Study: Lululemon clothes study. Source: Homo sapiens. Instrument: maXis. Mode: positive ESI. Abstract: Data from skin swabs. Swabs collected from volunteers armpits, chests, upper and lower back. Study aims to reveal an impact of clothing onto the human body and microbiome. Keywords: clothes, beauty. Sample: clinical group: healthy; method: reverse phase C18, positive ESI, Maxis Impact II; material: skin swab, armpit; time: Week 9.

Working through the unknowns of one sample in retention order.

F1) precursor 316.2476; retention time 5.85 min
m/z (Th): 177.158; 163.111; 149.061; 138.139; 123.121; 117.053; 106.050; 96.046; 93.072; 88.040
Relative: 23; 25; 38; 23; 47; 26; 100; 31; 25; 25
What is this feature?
Ion formula probably C17H34NO4+. Estimated probability 0.57.
Peak formulas, by exact mass: 163.111 C11H15O+; 149.061 C9H9O2+; 117.053 C5H9O3+; 106.050 C3H8NO3+; 96.046 C5H6NO+; 93.072 C7H9+; 88.040 C3H6NO2+

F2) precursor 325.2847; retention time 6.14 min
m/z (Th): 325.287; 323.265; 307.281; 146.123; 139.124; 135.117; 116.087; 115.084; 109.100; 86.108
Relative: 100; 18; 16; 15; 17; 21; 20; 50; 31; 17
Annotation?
Small ions: 139.124 C8H15N2+, 135.117 C10H15+.

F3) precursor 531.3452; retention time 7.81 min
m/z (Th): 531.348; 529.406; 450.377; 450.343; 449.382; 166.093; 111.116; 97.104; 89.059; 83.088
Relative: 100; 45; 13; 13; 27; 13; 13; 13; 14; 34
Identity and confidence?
Small ions: 111.116 C8H15+, 89.059 C4H9O2+. Commonly read as 89.059 (polyethylene glycol unit), though other structures fit.

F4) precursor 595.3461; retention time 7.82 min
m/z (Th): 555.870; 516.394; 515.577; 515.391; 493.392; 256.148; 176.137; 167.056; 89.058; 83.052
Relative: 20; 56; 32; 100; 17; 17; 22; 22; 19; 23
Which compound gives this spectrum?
Precursor loses SO3 to 515.391. Small ions: 89.058 C4H9O2+. Commonly read as 89.058 (polyethylene glycol unit), though other structures fit.
